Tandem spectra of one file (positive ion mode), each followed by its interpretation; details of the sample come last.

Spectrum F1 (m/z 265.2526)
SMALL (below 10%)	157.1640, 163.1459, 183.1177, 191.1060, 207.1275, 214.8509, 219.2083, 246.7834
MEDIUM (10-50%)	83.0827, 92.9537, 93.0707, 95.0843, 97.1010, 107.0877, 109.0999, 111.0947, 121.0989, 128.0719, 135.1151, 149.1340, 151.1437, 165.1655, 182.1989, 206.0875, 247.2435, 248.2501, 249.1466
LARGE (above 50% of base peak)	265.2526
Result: The ion is C18H33O+. Eluted at 470 s.

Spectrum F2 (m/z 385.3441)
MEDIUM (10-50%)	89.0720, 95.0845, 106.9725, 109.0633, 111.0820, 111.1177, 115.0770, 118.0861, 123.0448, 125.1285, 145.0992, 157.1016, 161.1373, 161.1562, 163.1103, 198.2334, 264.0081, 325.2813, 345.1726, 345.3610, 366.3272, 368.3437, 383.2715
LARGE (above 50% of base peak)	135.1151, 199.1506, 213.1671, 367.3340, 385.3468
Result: Precursor loses H2O to 367.3340. Fragments with one fitting formula: 157.1016 C12H13+, 123.0448 C7H7O2+, 118.0861 C5H12NO2+, 111.1177 C8H15+, 89.0720 C3H9N2O+. Eluted at 487 s.

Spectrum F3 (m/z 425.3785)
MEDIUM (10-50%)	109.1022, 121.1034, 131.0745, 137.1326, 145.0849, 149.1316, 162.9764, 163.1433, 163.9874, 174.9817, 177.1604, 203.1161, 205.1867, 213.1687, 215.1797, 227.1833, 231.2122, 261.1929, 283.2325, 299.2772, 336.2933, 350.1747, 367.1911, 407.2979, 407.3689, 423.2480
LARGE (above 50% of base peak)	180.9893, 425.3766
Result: Ion formula probably C30H49O+. Some main peaks are unassigned, so the spectrum may be mixed. Eluted at 482 s.

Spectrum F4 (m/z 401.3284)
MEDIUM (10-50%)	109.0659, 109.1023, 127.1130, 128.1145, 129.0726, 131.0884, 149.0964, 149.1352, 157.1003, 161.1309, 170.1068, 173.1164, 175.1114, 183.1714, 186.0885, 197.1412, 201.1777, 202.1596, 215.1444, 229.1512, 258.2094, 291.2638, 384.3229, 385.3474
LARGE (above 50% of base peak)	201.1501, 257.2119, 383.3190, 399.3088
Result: Ion formula probably C23H45O5+. This scan alone may not settle the call. Eluted at 494 s.

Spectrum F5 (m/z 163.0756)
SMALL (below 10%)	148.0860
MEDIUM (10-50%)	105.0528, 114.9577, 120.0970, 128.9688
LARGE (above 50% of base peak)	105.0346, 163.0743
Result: The ion is C10H11O2+. This scan alone may not settle the call. Eluted at 476 s.

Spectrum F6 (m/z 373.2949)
MEDIUM (10-50%)	93.0705 [C7H9+], 99.0808 [C6H11O+], 101.0633, 113.0220, 115.0833, 149.0598 [C9H9O2+], 165.1730, 171.1427, 173.0672, 174.1213, 201.1457, 201.1848 [C12H25O2+], 204.2592, 213.2220 [C14H29O+], 229.1841, 233.0674, 233.2101 [C13H29O3+], 258.2116, 259.2654, 321.3127, 324.6790, 339.3165, 354.2909, 356.2910, 357.2928
LARGE (above 50% of base peak)	173.1177 [C9H17O3+], 257.2109 [C15H29O3+], 355.2834 [C21H39O4+ (H2O lost)]
Result: Ion formula probably C21H41O5+. Eluted at 462 s.

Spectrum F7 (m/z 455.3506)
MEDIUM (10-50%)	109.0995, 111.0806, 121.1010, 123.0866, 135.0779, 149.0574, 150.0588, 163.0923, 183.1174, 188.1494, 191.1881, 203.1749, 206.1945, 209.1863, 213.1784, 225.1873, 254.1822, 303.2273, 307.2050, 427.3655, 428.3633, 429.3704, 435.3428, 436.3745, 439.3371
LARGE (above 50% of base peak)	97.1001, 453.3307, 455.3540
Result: Ion formula probably C30H47O3+. This scan alone may not settle the call. Some main peaks are unassigned, so the spectrum may be mixed. Eluted at 486 s.

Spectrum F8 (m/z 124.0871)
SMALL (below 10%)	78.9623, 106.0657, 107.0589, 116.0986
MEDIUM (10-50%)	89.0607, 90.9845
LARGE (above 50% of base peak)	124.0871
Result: The ion is C6H10N3+. This scan alone may not settle the call. Eluted at 481 s.

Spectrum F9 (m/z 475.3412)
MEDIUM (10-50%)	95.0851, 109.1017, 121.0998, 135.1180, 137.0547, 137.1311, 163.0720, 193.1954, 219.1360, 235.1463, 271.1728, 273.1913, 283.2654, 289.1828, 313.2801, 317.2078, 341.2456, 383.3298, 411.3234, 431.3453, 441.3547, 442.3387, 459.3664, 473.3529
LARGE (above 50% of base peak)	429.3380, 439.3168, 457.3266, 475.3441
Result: The ion is C29H47O5+. This scan alone may not settle the call. Eluted at 467 s.

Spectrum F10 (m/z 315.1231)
SMALL (below 10%)	115.1089, 125.0928, 149.1788, 169.1875, 173.0960 [C12H13O+], 174.0414, 182.0887, 193.1888, 221.2227, 242.1985, 256.2145, 271.1646, 279.2369, 297.2907, 313.1671, 313.2806
MEDIUM (10-50%)	105.0347, 150.0645
LARGE (above 50% of base peak)	149.0605 [C9H9O2+ from *CCOC(=O)c1ccccc1]
Result: Likely Diethylene glycol dibenzoate, O=C(OCCOCCOC(=O)c1ccccc1)c1ccccc1 (C18H18O5, [M+H]+). This scan alone may not settle the call. Eluted at 498 s.
Possible structures for C18H18O5 [M+H]+ (probability): Diethylene glycol dibenzoate, O=C(OCCOCCOC(=O)c1ccccc1)c1ccccc1 87%; something else 13%

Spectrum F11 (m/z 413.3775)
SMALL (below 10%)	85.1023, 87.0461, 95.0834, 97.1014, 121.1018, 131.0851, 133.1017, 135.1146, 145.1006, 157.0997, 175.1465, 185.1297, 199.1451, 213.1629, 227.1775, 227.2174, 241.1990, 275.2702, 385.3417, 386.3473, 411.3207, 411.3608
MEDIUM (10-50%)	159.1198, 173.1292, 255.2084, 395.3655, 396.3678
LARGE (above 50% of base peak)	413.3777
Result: The ion is C29H49O+. Eluted at 483 s.

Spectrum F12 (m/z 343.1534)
SMALL (below 10%)	85.1022 [C6H13+], 97.1000, 105.0525, 106.0389, 125.0949, 128.1075, 190.1668, 211.1428, 237.1085, 289.2905, 296.2390, 310.2014, 325.2089, 325.3164, 326.2242
MEDIUM (10-50%)	86.0585, 105.0318, 164.0794, 341.2638
LARGE (above 50% of base peak)	163.0758 [C10H11O2+]
Result: Tentatively Di(propylene glycol) dibenzoate, CC(COCC(C)OC(=O)c1ccccc1)OC(=O)c1ccccc1 or a related isomer (C20H22O5, [M+H]+). This scan alone may not settle the call. Eluted at 496 s.
Possible structures for C20H22O5 [M+H]+ (probability): Di(propylene glycol) dibenzoate, CC(COCC(C)OC(=O)c1ccccc1)OC(=O)c1ccccc1 39%; 2-(2-benzoyloxypropoxy)propyl benzoate, CC(COC(=O)c1ccccc1)OCC(C)OC(=O)c1ccccc1 17%; 3-(3-benzoyloxypropoxy)propyl benzoate, O=C(OCCCOCCCOC(=O)c1ccccc1)c1ccccc1 7%; something else 37%

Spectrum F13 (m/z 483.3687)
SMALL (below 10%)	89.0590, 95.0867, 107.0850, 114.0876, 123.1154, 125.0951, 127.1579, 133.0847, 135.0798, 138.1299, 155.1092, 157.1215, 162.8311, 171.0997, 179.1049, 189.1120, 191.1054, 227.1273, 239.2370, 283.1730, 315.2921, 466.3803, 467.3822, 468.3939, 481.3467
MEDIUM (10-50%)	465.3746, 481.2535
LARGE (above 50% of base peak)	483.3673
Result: Ion formula probably C28H51O6+. Possibly formed in the source. Eluted at 476 s.

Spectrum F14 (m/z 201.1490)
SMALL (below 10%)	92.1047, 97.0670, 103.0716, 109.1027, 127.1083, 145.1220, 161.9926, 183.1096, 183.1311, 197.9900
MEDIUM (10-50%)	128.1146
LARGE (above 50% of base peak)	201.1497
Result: Ion formula probably C11H21O3+. This scan alone may not settle the call. Eluted at 492 s.

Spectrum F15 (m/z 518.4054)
SMALL (below 10%)	97.0999, 109.1001, 111.0779, 142.1667, 143.1046, 153.0913 [C9H13O2+], 190.1197, 229.1271, 239.2361 [C16H31O+], 245.7726, 314.2760, 315.2723, 481.3533, 485.3721, 501.3817, 515.3648, 516.3677, 518.4078 [C28H56NO7+ (precursor)]
MEDIUM (10-50%)	125.0953 [C8H13O+], 171.1033 [C12H13N+•], 189.1118 [C9H17O4+], 228.1325, 246.1388, 484.3715
LARGE (above 50% of base peak)	227.1284 [C12H19O4+], 245.1391 [C12H21O5+], 313.2731 [C19H37O3+], 483.3689 [C28H51O6+ (H2O + NH3 lost)]
Result: Ion formula probably C28H56NO7+. Eluted at 475 s.

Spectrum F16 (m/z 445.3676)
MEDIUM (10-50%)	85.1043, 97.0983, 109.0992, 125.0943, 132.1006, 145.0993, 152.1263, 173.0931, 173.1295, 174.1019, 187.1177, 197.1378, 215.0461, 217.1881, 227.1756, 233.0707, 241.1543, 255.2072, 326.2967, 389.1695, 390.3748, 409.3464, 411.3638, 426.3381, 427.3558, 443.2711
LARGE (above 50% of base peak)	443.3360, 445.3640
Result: Precursor loses H2O to 427.3558, 2 H2O to 409.3464. Fragments with one fitting formula: 174.1019 C10H12N3+. Eluted at 488 s.

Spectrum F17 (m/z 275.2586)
SMALL (below 10%)	85.1005 [C6H13+], 89.0587, 95.0861 [C7H11+], 97.0786, 113.0135, 121.1001, 125.1039, 127.1152, 139.1179, 146.1209, 159.1336, 177.1687, 189.1131, 215.0895, 217.1556, 221.1547, 229.2172, 233.2191, 234.2159, 242.1582, 257.2857, 258.0537, 258.2932, 260.9901
MEDIUM (10-50%)	103.0757 [C5H11O2+], 258.2532, 275.2592 [C16H35O3+ (precursor)]
LARGE (above 50% of base peak)	257.2468 [C16H33O2+ (H2O lost)]
Result: Ion C16H35O3+, likely [M+H]+ of C16H34O3; structure open. Eluted at 463 s.

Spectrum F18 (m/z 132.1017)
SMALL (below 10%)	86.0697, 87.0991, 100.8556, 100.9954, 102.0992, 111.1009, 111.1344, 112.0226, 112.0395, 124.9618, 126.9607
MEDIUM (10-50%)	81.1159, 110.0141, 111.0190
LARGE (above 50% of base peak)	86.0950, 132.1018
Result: The ion is C6H14NO2+. Eluted at 481 s.

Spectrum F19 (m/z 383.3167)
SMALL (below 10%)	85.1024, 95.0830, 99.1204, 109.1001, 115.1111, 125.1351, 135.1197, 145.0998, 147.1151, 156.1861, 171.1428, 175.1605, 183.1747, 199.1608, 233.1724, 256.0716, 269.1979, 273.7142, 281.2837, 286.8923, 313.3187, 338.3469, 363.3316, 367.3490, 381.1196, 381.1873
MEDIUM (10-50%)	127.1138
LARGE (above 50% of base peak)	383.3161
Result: Ion formula probably C23H43O4+. Eluted at 492 s.

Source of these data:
Organism or sample type: Homo sapiens
Mass spectrometer: maXis
Preparation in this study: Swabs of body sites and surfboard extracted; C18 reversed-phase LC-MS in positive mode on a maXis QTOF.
Material: skin swab: Nose
Method: C18 reversed phase, positive mode, maXis
Data set: Surferbiome Ireland
Accession: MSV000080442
